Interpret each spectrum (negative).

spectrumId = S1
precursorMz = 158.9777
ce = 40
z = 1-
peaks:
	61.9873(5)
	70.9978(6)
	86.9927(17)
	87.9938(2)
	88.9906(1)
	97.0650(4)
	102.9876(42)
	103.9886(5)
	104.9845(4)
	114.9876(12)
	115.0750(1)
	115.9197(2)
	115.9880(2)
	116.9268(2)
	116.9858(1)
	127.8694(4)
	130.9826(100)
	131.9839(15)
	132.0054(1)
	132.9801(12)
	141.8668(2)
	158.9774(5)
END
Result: Neutral losses: CO to 130.9826, CO2 to 114.9876. Formula: undetermined. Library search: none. Elutes at 236 s.

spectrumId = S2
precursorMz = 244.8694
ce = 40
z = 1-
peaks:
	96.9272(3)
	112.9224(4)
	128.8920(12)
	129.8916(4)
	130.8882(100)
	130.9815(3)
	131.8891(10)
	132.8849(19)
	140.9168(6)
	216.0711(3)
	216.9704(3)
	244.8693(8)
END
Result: Reads as inorganic or metal-containing ion. Elutes at 237 s.

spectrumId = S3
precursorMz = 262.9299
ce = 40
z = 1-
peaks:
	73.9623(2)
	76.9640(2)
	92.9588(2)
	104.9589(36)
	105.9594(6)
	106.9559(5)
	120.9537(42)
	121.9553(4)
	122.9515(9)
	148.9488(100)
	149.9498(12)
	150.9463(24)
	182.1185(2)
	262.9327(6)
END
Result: Reads as inorganic or metal-containing ion. Elutes at 236 s.

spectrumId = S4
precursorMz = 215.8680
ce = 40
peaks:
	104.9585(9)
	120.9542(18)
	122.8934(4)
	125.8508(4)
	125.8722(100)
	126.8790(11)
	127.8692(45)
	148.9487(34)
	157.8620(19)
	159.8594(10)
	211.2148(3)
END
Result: Reads as inorganic or metal-containing ion. Elutes at 237 s.

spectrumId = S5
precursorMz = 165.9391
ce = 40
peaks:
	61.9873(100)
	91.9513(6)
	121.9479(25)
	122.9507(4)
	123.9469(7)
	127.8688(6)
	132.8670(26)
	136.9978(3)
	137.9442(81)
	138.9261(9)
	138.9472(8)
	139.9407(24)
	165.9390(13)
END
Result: Reads as inorganic or metal-containing ion. Elutes at 236 s.

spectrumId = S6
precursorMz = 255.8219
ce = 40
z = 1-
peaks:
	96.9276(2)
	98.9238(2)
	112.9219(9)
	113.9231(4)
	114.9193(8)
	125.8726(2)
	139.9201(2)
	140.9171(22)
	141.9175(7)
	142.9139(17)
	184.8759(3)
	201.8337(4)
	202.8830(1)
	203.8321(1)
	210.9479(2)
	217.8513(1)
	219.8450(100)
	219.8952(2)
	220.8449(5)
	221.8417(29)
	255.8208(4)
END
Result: Reads as inorganic or metal-containing ion. Elutes at 236 s.

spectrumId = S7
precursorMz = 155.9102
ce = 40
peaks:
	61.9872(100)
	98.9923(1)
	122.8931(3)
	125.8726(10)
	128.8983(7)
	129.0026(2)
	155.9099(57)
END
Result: Reads as inorganic or metal-containing ion. Elutes at 236 s.

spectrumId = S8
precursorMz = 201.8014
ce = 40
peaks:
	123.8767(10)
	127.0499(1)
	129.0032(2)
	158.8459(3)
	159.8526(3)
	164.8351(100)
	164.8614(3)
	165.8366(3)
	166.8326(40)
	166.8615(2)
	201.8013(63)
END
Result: Reads as inorganic or metal-containing ion. Elutes at 236 s.

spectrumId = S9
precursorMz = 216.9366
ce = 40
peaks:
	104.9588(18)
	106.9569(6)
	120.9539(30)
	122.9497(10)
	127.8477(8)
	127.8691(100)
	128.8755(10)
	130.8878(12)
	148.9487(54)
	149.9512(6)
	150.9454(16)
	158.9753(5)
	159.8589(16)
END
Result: Reads as inorganic or metal-containing ion. Elutes at 236 s.

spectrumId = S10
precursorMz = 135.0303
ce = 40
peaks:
	65.0141(7) [C3HN2- (C2H2N2O lost)]
	73.8858(7)
	92.0242(100) [C4H2N3- (HNCO lost)]
	92.9190(7)
	99.9248(15)
	135.0298(100) [C5H3N4O- (precursor)]
END
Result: Best ion formula, uncertain: C5H3N4O-. The spectrum may be mixed. Elutes at 237 s.

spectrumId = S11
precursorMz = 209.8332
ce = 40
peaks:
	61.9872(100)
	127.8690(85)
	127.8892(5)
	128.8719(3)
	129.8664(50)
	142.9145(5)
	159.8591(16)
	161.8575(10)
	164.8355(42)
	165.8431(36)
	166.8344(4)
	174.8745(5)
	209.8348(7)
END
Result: Reads as inorganic or metal-containing ion. Elutes at 236 s.

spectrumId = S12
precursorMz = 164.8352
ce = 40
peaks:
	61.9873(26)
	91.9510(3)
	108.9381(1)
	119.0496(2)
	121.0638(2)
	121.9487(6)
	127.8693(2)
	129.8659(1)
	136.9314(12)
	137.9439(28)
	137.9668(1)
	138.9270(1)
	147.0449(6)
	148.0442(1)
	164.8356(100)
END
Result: Reads as inorganic or metal-containing ion. Elutes at 236 s.

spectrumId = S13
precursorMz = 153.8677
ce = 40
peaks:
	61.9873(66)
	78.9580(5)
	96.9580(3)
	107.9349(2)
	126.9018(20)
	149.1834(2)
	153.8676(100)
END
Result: Reads as inorganic or metal-containing ion. Elutes at 236 s.

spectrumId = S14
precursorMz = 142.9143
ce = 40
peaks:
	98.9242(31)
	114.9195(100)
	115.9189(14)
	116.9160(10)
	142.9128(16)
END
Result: Reads as inorganic or metal-containing ion. Elutes at 236 s.

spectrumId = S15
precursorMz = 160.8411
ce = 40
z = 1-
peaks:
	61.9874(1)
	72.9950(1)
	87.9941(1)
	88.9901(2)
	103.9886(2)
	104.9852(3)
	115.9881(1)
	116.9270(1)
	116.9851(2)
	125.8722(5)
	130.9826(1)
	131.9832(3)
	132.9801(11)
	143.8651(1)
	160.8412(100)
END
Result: Reads as inorganic or metal-containing ion. Elutes at 235 s.

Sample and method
Sample origin: Homo sapiens
Acquired on: Thermo Q Exactive HF-X Orbitrap
Strain: SNU-668 Erastin-resistant
Method: negative ion mode
Material: gastric cancer cells
Genotype: non-targeting control shRNA
Sample metadata: sample source: NC6; chromatography: Reversed phase; ACQUITY UPLC HSS T3 (100 x 2.1 mm, 1.8 µm)
Project: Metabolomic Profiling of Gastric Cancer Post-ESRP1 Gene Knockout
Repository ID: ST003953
